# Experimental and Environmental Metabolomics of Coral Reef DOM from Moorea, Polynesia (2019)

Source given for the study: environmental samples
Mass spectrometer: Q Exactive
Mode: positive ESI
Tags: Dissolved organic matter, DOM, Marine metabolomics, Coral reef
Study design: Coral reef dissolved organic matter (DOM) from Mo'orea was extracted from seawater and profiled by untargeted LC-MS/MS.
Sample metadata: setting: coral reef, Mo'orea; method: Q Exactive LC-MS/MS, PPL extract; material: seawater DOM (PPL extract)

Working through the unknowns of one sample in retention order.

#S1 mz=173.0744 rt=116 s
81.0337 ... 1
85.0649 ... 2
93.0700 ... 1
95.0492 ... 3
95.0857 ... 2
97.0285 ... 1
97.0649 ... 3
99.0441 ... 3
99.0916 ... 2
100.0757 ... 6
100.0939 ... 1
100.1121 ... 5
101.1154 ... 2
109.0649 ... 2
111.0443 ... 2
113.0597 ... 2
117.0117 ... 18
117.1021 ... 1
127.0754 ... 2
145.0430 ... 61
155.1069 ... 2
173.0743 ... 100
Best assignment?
C7H13N2OS+; most likely C7H12N2OS as [M+H]+. No structure assigned.
Peaks:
  173.0743 = precursor
  145.0430 = C5H9N2OS+ (C2H4 lost)
  117.0117 = C3H5N2OS+ (C4H8 lost)
  100.0757 = C5H10NO+ (C2H3NS lost)
  97.0649 = C6H9O+ (CH4N2S lost)
  95.0492 = C6H7O+ (CH6N2S lost)

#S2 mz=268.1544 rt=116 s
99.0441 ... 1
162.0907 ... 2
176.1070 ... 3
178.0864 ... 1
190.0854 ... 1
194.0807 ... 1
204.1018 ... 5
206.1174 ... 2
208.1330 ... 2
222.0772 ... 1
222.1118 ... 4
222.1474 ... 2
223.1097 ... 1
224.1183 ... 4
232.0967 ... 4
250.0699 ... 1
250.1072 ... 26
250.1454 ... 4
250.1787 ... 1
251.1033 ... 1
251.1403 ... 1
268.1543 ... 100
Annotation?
Composition C14H22NO4+; not identified further.

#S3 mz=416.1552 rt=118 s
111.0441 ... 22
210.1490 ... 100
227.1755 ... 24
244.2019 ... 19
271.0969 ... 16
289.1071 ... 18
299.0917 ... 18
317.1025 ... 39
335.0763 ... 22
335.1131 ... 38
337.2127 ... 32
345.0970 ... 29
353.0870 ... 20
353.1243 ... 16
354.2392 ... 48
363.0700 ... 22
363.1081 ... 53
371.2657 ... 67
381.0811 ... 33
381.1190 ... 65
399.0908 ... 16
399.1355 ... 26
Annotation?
Composition C18H26NO10+; not identified further. A better scan would help confirm this.
Peaks:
  381.1190 = C18H21O9+ (H2O + NH3 lost)
  363.1081 = C18H19O8+ (2 H2O + NH3 lost)
  353.1243 = C17H21O8+ (CH5NO2 lost)
  353.0870 = C16H17O9+ (C2H9NO lost)
  345.0970 = C18H17O7+ (H9NO3 lost)
  335.1131 = C17H19O7+ (CH7NO3 lost)
  335.0763 = C16H15O8+ (C2H11NO2 lost)
  317.1025 = C17H17O6+ (CH9NO4 lost)
  299.0917 = C17H15O5+
  289.1071 = C16H17O5+
  271.0969 = C16H15O4+
  210.1490 = C12H20NO2+
  111.0441 = C6H7O2+

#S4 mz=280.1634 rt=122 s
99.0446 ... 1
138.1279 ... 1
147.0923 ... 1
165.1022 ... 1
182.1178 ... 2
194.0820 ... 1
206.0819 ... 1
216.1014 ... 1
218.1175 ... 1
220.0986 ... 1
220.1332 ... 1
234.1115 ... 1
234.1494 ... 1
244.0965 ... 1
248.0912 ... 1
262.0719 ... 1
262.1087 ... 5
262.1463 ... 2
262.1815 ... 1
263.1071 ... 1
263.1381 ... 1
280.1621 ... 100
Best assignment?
Composition C12H23N3NaO3+; not identified further. Another ion of the same compound would help confirm this.

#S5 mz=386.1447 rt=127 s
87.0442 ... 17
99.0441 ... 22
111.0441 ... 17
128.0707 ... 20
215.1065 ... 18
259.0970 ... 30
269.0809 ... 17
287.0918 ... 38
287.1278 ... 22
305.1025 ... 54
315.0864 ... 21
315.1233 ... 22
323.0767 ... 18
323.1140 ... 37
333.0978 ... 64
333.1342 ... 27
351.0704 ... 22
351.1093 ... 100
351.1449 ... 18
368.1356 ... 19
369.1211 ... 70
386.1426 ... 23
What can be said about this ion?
C17H24NO9+; most likely C17H20O9 as [M+NH4]+. No structure assigned.
Peaks:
  386.1426 = precursor
  333.0978 = C17H17O7+ (2 H2O + NH3 lost)
  323.0767 = C15H15O8+ (C2H9NO lost)
  315.0864 = C17H15O6+ (H9NO3 lost)
  305.1025 = C16H17O6+ (CH7NO3 lost)
  287.0918 = C16H15O5+ (CH9NO4 lost)
  269.0809 = C16H13O4+
  259.0970 = C15H15O4+
  215.1065 = C14H15O2+
  111.0441 = C6H7O2+
  99.0441 = C5H7O2+
  87.0442 = C4H7O2+

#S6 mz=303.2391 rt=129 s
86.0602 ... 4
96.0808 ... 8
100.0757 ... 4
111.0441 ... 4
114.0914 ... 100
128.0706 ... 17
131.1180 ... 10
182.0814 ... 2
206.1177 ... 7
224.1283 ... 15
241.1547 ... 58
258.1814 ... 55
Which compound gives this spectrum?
Mass differences fit C2H7N to 258.1814. Tentative formulas, best first: C14H31N4O3+, score 0.52. Top candidate: [M+H]+ of C14H30N4O3. Under C14H31N4O3+: main product ions: 258.1814 C12H24N3O3+, 131.1180 C6H15N2O+, 128.0706 C6H10NO2+, 114.0914 C6H12NO+, 111.0441 C6H7O2+, 100.0757 C5H10NO+, 96.0808 C6H10N+, 86.0602 C4H8NO+.

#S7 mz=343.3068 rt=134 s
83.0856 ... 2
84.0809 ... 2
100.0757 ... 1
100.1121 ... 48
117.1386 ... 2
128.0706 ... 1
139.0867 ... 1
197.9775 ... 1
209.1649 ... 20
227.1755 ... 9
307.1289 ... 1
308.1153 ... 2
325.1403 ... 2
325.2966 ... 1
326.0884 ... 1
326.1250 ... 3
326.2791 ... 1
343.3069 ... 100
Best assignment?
[M+H]+ of C18H38N4O2; best candidate, uncertain: N,N'-bis(6-aminohexyl)hexanediamide, NCCCCCCNC(=O)CCCCC(=O)NCCCCCCN.
Peaks:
  343.3069 = precursor
  227.1755 = C12H23N2O2+
  100.1121 = C6H14N+
Ranked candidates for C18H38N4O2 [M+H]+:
  N,N'-bis(6-aminohexyl)hexanediamide, NCCCCCCNC(=O)CCCCC(=O)NCCCCCCN 0.56
  none of these 0.44

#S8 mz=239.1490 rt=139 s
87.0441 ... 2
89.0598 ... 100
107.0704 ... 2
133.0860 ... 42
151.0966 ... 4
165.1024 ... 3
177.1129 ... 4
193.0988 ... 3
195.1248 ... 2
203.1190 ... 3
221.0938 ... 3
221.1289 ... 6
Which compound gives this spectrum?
[M+H]+ of C10H22O6, probably pentaethylene glycol, OCCOCCOCCOCCOCCO. Likely class: Organooxygen compounds.
Peaks:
  177.1129 = C8H17O4+ (C2H6O2 lost)
  133.0860 = C6H13O3+
  89.0598 = C4H9O2+
Ranked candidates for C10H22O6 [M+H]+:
  pentaethylene glycol, OCCOCCOCCOCCOCCO 0.89
  none of these 0.11

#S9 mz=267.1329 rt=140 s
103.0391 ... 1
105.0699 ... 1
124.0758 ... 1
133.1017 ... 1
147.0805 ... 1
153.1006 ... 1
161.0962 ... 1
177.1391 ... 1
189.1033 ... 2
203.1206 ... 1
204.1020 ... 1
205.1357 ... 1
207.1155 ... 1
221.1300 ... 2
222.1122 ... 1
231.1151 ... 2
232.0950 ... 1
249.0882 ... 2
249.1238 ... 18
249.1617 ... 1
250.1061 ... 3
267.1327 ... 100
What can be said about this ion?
Mass differences fit NH3 to 250.1061. Small ions: 103.0391 C4H7O3+.

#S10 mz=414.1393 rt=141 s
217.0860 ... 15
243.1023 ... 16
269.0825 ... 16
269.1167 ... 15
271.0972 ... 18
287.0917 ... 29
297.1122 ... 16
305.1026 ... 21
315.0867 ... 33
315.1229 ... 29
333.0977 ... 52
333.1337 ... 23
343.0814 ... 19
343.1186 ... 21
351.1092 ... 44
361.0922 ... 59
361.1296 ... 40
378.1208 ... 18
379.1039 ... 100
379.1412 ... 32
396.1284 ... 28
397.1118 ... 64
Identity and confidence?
Composition C18H24NO10+; not identified further.
Peaks:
  396.1284 = C18H22NO9+ (H2O lost)
  361.0922 = C18H17O8+ (2 H2O + NH3 lost)
  343.0814 = C18H15O7+ (H9NO3 lost)
  333.0977 = C17H17O7+ (CH7NO3 lost)
  315.0867 = C17H15O6+ (CH9NO4 lost)
  305.1026 = C16H17O6+
  287.0917 = C16H15O5+
  271.0972 = C16H15O4+
  269.1167 = C17H17O3+
  243.1023 = C15H15O3+
  217.0860 = C13H13O3+

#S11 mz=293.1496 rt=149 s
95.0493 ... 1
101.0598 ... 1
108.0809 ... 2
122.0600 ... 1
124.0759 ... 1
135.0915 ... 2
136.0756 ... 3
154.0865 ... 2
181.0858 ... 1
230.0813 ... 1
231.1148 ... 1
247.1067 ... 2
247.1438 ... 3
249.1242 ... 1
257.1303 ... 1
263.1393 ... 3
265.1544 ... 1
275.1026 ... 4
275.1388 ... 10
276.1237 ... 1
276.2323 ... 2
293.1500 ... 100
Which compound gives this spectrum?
Tentative composition C15H21N2O4+.
Peaks:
  293.1500 = precursor
  276.1237 = C15H18NO4+ (NH3 lost)
  275.1388 = C15H19N2O3+ (H2O lost)
  265.1544 = C14H21N2O3+ (CO lost)
  263.1393 = C14H19N2O3+ (CH2O lost)
  249.1242 = C13H17N2O3+ (C2H4O lost)
  247.1438 = C14H19N2O2+ (CH2O2 lost)
  230.0813 = C13H12NO3+ (C2H9NO lost)
  181.0858 = C10H13O3+
  154.0865 = C8H12NO2+
  136.0756 = C8H10NO+
  135.0915 = C8H11N2+
  124.0759 = C7H10NO+
  122.0600 = C7H8NO+
  108.0809 = C7H10N+
  101.0598 = C5H9O2+
  95.0493 = C6H7O+

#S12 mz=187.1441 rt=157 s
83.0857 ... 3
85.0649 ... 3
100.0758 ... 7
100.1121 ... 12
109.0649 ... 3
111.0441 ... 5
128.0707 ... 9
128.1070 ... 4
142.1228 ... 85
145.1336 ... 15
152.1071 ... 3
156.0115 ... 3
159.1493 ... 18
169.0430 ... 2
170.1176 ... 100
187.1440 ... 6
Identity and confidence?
[M+H]+ of C9H18N2O2; best candidate, uncertain: N'-propylhexanediamide, CCCNC(=O)CCCCC(N)=O. Likely class: Fatty Acyls.
Peaks:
  187.1440 = precursor
  170.1176 = C9H16NO2+ (NH3 lost)
  159.1493 = C8H19N2O+ (CO lost)
  145.1336 = C7H17N2O+ (C2H2O lost)
  142.1228 = C8H16NO+ (CH3NO lost)
  128.1070 = C7H14NO+ (C2H5NO lost)
  128.0707 = C6H10NO2+ (C3H9N lost)
  100.1121 = C6H14N+ (C3H5NO2 lost)
  100.0758 = C5H10NO+ (C4H9NO lost)
Ranked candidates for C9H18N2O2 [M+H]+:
  N'-propylhexanediamide, CCCNC(=O)CCCCC(N)=O 0.55
  none of these 0.45

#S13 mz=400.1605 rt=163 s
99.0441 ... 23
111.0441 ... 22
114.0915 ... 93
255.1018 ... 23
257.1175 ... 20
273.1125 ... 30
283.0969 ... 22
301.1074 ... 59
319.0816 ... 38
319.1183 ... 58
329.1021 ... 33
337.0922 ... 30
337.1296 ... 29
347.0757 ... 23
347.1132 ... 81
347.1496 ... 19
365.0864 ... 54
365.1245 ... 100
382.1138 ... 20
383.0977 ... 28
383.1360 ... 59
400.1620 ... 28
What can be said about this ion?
Composition C18H26NO9+; not identified further.
Peaks:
  400.1620 = precursor
  347.1132 = C18H19O7+ (2 H2O + NH3 lost)
  337.0922 = C16H17O8+ (C2H9NO lost)
  329.1021 = C18H17O6+ (H9NO3 lost)
  319.1183 = C17H19O6+ (CH7NO3 lost)
  319.0816 = C16H15O7+ (C2H11NO2 lost)
  301.1074 = C17H17O5+ (CH9NO4 lost)
  283.0969 = C17H15O4+
  273.1125 = C16H17O4+
  257.1175 = C16H17O3+
  255.1018 = C16H15O3+
  111.0441 = C6H7O2+
  99.0441 = C5H7O2+

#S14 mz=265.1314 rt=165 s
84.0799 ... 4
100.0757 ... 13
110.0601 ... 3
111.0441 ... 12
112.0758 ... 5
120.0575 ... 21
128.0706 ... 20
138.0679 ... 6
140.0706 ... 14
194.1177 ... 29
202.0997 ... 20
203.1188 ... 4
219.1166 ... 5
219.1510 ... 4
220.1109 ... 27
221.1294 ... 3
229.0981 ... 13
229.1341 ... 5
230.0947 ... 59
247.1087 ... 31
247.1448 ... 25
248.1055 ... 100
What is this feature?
Mass differences fit NH3 to 248.1055, H2O + NH3 to 230.0947, CH3NO to 220.1109. Small ions: 140.0706 C7H10NO2+, 128.0706 C6H10NO2+, 112.0758 C6H10NO+, 100.0757 C5H10NO+.

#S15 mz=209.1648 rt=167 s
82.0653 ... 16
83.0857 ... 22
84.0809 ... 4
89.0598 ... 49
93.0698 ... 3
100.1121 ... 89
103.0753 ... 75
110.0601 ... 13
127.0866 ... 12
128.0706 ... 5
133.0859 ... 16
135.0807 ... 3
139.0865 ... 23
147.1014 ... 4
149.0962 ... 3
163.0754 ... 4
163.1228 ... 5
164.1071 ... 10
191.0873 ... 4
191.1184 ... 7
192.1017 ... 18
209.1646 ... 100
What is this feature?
Tentative composition C12H21N2O+.
Peaks:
  209.1646 = precursor
  164.1071 = C10H14NO+ (C2H7N lost)
  163.1228 = C10H15N2+ (C2H6O lost)
  139.0865 = C7H11N2O+ (C5H10 lost)
  127.0866 = C6H11N2O+ (C6H10 lost)
  110.0601 = C6H8NO+ (C6H13N lost)
  100.1121 = C6H14N+
  84.0809 = C5H10N+
  83.0857 = C6H11+
  82.0653 = C5H8N+

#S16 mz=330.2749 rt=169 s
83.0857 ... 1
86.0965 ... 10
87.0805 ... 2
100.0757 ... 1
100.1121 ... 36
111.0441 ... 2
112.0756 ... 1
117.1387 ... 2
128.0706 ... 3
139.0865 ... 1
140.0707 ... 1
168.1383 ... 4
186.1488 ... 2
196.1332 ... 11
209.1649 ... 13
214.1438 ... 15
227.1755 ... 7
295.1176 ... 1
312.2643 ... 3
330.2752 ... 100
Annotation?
C17H36N3O3+; most likely C17H35N3O3 as [M+H]+. No structure assigned.
Peaks:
  330.2752 = precursor
  312.2643 = C17H34N3O2+ (H2O lost)
  227.1755 = C12H23N2O2+
  214.1438 = C11H20NO3+
  186.1488 = C10H20NO2+
  168.1383 = C10H18NO+
  128.0706 = C6H10NO2+
  117.1387 = C6H17N2+
  111.0441 = C6H7O2+
  100.1121 = C6H14N+
  87.0805 = C5H11O+
  86.0965 = C5H12N+

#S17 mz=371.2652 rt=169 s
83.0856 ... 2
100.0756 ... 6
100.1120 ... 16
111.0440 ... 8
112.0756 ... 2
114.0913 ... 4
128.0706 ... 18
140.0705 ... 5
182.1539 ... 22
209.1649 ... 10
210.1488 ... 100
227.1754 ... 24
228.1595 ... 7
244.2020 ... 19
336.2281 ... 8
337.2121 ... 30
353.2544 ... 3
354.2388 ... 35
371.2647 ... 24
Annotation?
[M+H]+ of C18H34N4O4, probably N'-[6-[(6-amino-6-oxohexanoyl)amino]hexyl]hexanediamide, NC(=O)CCCCC(=O)NCCCCCCNC(=O)CCCCC(N)=O.
Peaks:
  371.2647 = precursor
  354.2388 = C18H32N3O4+ (NH3 lost)
  336.2281 = C18H30N3O3+ (H2O + NH3 lost)
  244.2020 = C12H26N3O2+
  228.1595 = C12H22NO3+
  227.1754 = C12H23N2O2+
  210.1488 = C12H20NO2+
  209.1649 = C12H21N2O+
  182.1539 = C11H20NO+
  140.0705 = C7H10NO2+
  128.0706 = C6H10NO2+
  111.0440 = C6H7O2+
  100.1120 = C6H14N+
  100.0756 = C5H10NO+
Ranked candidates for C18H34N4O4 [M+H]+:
  N'-[6-[(6-amino-6-oxohexanoyl)amino]hexyl]hexanediamide, NC(=O)CCCCC(=O)NCCCCCCNC(=O)CCCCC(N)=O 0.76
  none of these 0.24

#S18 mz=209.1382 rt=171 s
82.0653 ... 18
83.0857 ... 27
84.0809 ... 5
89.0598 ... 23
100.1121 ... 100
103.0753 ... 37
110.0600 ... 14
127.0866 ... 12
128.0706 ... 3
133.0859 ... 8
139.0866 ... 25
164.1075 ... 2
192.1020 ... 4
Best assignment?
Composition C9H21O5+; not identified further. A better scan would help confirm this.

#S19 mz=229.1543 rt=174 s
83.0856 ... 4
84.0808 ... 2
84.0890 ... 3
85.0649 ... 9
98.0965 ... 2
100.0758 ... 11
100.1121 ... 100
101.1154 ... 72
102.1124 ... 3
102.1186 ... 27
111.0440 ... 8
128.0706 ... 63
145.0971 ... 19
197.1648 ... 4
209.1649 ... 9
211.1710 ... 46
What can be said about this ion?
Tentative composition C11H21N2O3+. The call may need more than this one scan.
Peaks:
  145.0971 = C6H13N2O2+ (C5H8O lost)
  128.0706 = C6H10NO2+
  111.0440 = C6H7O2+
  100.1121 = C6H14N+
  100.0758 = C5H10NO+
  85.0649 = C5H9O+

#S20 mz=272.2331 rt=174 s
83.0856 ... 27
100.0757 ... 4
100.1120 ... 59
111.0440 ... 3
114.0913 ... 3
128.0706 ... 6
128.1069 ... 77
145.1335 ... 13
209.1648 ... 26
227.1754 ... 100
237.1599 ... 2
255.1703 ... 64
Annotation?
Tentative composition C14H30N3O2+.
Peaks:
  227.1754 = C12H23N2O2+ (C2H7N lost)
  209.1648 = C12H21N2O+ (C2H9NO lost)
  145.1335 = C7H17N2O+
  128.1069 = C7H14NO+
  128.0706 = C6H10NO2+
  100.1120 = C6H14N+
  83.0856 = C6H11+

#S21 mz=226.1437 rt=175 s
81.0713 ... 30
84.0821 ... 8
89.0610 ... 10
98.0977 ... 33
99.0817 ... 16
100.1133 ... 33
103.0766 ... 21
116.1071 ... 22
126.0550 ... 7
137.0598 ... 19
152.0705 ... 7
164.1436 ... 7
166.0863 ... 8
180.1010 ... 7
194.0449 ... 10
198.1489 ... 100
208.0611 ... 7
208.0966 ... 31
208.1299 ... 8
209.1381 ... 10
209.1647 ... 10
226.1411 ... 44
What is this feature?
Composition C12H20NO3+; not identified further. A better scan would help confirm this.

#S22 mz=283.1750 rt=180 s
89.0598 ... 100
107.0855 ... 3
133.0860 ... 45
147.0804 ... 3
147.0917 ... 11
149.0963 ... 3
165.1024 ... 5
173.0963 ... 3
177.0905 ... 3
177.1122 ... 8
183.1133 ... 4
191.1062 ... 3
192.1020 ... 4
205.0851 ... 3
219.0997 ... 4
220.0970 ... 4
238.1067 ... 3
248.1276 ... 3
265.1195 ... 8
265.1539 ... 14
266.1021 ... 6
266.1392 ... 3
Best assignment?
Small ions: 165.1024 C9H13N2O+, 147.0917 C9H11N2+, 133.0860 C6H13O3+, 89.0598 C4H9O2+. Possible markers: 133.0860 (polyethylene glycol unit), 89.0598 (polyethylene glycol unit). Tentative formulas, best first: C12H27O7+, score 0.32. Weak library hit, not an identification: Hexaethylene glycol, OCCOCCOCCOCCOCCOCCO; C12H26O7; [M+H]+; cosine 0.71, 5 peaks.
